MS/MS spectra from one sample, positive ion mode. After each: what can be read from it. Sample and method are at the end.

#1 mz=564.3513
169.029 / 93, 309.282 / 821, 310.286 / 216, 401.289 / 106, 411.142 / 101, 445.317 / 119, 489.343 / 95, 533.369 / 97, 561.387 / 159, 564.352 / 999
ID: Candidate ion formulas, none certain: C31H50NO8+ (52% of fragment height). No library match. RT = 514 s

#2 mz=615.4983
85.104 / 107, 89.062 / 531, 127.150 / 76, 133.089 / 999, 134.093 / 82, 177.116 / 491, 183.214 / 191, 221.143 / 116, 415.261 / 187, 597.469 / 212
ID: Ion formula probably C37H68NaO5+. The call may need more than this one scan. Much of the strong signal is not assigned to this ion. RT = 456 s

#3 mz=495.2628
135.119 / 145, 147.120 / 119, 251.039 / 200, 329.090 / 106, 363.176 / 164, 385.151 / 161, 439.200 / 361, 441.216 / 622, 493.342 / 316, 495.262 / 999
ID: Ion formula probably C30H40O4P+. This scan alone may not settle the call. RT = 485 s

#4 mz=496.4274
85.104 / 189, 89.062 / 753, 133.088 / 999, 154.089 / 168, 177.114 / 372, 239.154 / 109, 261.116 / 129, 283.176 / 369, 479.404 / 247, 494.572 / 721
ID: Ion formula probably C26H58NO7+. This scan alone may not settle the call. RT = 474 s

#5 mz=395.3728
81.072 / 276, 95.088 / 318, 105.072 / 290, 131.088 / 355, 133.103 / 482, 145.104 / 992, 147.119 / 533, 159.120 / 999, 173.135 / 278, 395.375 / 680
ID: Formula: undetermined. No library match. RT = 467 s

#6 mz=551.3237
89.061 / 28, 133.087 / 40, 449.255 / 96, 450.259 / 19, 451.272 / 48, 477.251 / 102 "C29H34FN2O3+ (loss of C4H10O)", 478.254 / 26, 495.262 / 48 "C29H36FN2O4+ (loss of C4H8)", 549.312 / 67, 551.324 / 999 "C33H44FN2O4+ (precursor)"
ID: Ion formula probably C33H44FN2O4+. This scan alone may not settle the call. RT = 507 s.
Structure candidates for C33H43FN2O4 [M+H]+, most likely first: Cc1nc2c(cc(C3CCC(C)(C)CC3)n2C)c(-c2cc(F)c3c(c2C)CCCO3)c1C(OC(C)(C)C)C(=O)O 0.27; not listed 0.73

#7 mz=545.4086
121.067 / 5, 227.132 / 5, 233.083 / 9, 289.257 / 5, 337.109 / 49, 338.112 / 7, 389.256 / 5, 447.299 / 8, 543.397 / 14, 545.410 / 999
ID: Ion formula probably C28H58NaO8+. This ion alone may not settle the call. RT = 478 s

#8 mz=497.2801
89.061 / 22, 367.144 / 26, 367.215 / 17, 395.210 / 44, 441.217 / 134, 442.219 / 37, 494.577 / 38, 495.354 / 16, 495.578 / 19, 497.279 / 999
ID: Mass differences fit C4H8 to 441.217. Low-mass fragments fit 89.061 C4H9O2+. Commonly read as 89.061 (polyethylene glycol unit), though other structures fit. Formula: undetermined. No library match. RT = 463 s

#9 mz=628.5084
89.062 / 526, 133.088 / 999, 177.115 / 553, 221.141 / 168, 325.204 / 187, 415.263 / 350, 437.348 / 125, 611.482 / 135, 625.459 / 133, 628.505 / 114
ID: Mass differences fit NH3 to 611.482. Low-mass fragments fit 89.062 C4H9O2+. Commonly read as 89.062 (polyethylene glycol unit), though other structures fit. Formula: undetermined. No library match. RT = 477 s

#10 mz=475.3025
251.050 / 902, 252.053 / 136, 307.113 / 999 "C16H20O4P+", 308.116 / 182, 363.176 / 827 "C20H28O4P+", 364.181 / 215, 419.243 / 67, 472.335 / 40
ID: Ion C28H44O4P+, likely [M+H]+ of C28H43O4P; structure open. Likely class: Organic phosphoric acids and derivatives. RT = 487 s.
Structure candidates for C28H43O4P [M+H]+, most likely first: bis(2,4-ditert-butylphenyl) hydrogen phosphate, CC(C)(C)c1ccc(OP(=O)(O)Oc2ccc(C(C)(C)C)cc2C(C)(C)C)c(C(C)(C)C)c1 0.30; bis(2,6-ditert-butylphenyl) hydrogen phosphate, CC(C)(C)c1cccc(C(C)(C)C)c1OP(=O)(O)Oc1c(C(C)(C)C)cccc1C(C)(C)C 0.07; CC(C)(C)CC(C)(C)c1ccc(OP(=O)(O)Oc2ccc(C(C)(C)CC(C)(C)C)cc2)cc1 0.04; bis(3,5-ditert-butylphenyl) hydrogen phosphate, CC(C)(C)c1cc(OP(=O)(O)Oc2cc(C(C)(C)C)cc(C(C)(C)C)c2)cc(C(C)(C)C)c1 0.03; not listed 0.56

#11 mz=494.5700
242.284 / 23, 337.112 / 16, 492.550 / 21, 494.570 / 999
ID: The ion is C34H72N+. This scan alone may not settle the call. RT = 533 s

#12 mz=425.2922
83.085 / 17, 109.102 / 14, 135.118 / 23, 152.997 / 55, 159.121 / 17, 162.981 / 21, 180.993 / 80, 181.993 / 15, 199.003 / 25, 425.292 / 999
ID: Low-mass fragments fit 135.118 C10H15+, 109.102 C8H13+, 83.085 C6H11+. Formula: undetermined. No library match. RT = 492 s

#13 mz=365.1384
81.070 / 73 "C6H9+", 95.087 / 81 "C7H11+", 105.070 / 78 "C8H9+", 107.088 / 72, 109.102 / 111 "C8H13+", 145.103 / 179 "C11H13+", 147.118 / 132 "C11H15+", 159.116 / 182 "C12H15+", 199.151 / 117, 365.137 / 999 "C22H21O5+ (precursor)"
ID: Ion formula probably C22H21O5+. RT = 524 s

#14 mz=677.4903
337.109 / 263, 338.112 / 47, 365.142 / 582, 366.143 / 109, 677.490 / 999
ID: Ion formula probably C34H70NaO11+. This ion alone may not settle the call. RT = 476 s

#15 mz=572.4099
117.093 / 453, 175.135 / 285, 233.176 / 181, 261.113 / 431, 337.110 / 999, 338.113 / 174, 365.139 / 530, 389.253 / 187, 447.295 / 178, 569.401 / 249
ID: Ion formula probably C31H58NO8+. The call may need more than this one scan. Much of the strong signal is not assigned to this ion. RT = 489 s

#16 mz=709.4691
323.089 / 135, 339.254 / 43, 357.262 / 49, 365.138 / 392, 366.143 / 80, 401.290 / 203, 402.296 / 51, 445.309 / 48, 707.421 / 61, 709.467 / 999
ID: Candidate ion formulas, none certain: C43H65O8+ (74% of fragment height). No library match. RT = 520 s

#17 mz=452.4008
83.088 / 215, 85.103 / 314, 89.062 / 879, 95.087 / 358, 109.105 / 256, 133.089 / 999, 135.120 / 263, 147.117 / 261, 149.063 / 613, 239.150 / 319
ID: Ion formula probably C24H54NO6+. This scan alone may not settle the call. RT = 476 s

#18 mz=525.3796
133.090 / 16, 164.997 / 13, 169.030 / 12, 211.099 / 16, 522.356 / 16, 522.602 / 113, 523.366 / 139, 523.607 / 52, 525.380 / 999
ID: Ion formula probably C28H54NaO7+. This scan alone may not settle the call. RT = 515 s

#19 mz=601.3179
179.070 / 132, 259.037 / 167, 315.101 / 404, 316.104 / 57, 471.182 / 95 "C20H33NaO9P+", 499.249 / 121, 501.264 / 52, 527.244 / 171 "C24H41NaO9P+ (loss of C4H10O)", 545.255 / 175 "C24H43NaO10P+ (loss of C4H8)", 601.318 / 999 "C28H51NaO10P+ (precursor)"
ID: Ion C28H51NaO10P+, likely [M+Na]+ of C28H51O10P; structure open. This scan alone may not settle the call. RT = 495 s

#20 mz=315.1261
105.035 / 372 "C7H5O+", 149.061 / 999 "C9H9O2+", 150.065 / 106, 313.330 / 49
ID: Likely Diethylene glycol dibenzoate, O=C(OCCOCCOC(=O)c1ccccc1)c1ccccc1 or a close isomer (C18H18O5, [M+H]+). RT = 532 s.
Structure candidates for C18H18O5 [M+H]+, most likely first: Diethylene glycol dibenzoate, O=C(OCCOCCOC(=O)c1ccccc1)c1ccccc1 0.45; not listed 0.55

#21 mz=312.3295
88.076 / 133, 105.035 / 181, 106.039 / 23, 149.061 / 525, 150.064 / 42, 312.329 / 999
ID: The ion is C20H42NO+. This scan alone may not settle the call. RT = 533 s

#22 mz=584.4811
85.104 / 99, 89.061 / 532 "C4H9O2+", 113.134 / 94 "C8H17+", 133.088 / 999 "C6H13O3+", 177.116 / 395, 221.139 / 87 "C10H21O5+", 270.319 / 112 "C18H40N+", 371.231 / 212 "C16H35O9+", 567.453 / 209 "C30H63O9+ (loss of NH3)", 584.485 / 119
ID: Ion formula probably C30H66NO9+. This scan alone may not settle the call. RT = 471 s

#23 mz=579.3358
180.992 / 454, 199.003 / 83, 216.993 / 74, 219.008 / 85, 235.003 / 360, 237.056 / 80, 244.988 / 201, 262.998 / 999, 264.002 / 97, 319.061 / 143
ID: Ion formula probably C28H52O10P+. This scan alone may not settle the call. RT = 494 s

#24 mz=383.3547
67.056 / 59, 81.071 / 63 "C6H9+", 109.102 / 999 "C8H13+", 110.107 / 95, 129.049 / 65, 381.335 / 54
ID: Ion C24H47O3+, likely [M+H]+ of C24H46O3; structure open. RT = 521 s

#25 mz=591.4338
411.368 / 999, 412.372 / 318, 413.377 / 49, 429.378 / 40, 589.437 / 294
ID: Ion formula probably C35H59O7+. This scan alone may not settle the call. RT = 480 s

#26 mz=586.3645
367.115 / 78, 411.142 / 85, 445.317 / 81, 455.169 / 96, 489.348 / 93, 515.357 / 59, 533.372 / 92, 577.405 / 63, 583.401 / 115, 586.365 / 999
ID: Formula: undetermined. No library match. RT = 514 s

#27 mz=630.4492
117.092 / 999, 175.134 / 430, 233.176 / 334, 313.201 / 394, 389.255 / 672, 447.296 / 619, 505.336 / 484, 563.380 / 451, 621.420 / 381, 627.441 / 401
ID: Formula: undetermined. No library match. RT = 518 s

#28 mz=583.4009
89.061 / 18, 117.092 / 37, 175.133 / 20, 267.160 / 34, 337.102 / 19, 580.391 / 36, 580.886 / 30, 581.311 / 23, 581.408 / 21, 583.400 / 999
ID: Low-mass fragments fit 89.061 C4H9O2+. Commonly read as 89.061 (polyethylene glycol unit), though other structures fit. Formula: undetermined. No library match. RT = 489 s

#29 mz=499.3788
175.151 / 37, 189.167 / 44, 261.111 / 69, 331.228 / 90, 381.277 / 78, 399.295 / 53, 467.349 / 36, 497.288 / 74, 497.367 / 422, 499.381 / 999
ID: Ion formula probably C32H51O4+. This scan alone may not settle the call. RT = 498 s

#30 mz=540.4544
85.103 / 115 "C6H13+", 89.061 / 684, 117.093 / 180, 133.088 / 999, 177.116 / 467, 197.229 / 199, 227.129 / 99 "C12H19O4+", 283.178 / 103, 327.207 / 403, 523.425 / 279 "C28H59O8+ (loss of NH3)"
ID: Ion formula probably C28H62NO8+. This scan alone may not settle the call. RT = 473 s

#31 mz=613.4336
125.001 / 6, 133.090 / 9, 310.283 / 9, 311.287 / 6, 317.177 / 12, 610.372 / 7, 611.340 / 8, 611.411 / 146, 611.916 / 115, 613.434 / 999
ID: Ion formula probably C32H62NaO9+. This ion alone may not settle the call. RT = 512 s

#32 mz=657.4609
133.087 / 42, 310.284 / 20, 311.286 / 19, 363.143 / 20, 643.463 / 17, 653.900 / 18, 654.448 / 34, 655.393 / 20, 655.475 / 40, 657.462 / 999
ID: Ion formula probably C34H66NaO10+. This scan alone may not settle the call. RT = 512 s

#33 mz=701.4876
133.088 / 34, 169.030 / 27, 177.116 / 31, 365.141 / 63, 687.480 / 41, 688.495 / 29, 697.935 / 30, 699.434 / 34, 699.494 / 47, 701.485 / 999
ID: Ion formula probably C36H70NaO11+. This scan alone may not settle the call. RT = 510 s

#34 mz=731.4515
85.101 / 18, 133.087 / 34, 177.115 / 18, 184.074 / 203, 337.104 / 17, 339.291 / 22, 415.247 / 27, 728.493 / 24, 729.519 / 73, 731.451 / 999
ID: Low-mass fragments fit 85.101 C6H13+. Formula: undetermined. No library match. RT = 534 s

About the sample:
Organism or sample type: Homo sapiens
Mass spectrometer: maXis
Study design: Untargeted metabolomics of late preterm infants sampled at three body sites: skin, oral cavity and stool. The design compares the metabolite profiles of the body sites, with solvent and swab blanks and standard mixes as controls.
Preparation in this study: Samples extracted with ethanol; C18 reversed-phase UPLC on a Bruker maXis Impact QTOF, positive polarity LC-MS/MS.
Material: oral cavity swab
Clinical group: healthy late preterm infant
Method: C18 RP-UPLC maXis Impact positive mode
MassIVE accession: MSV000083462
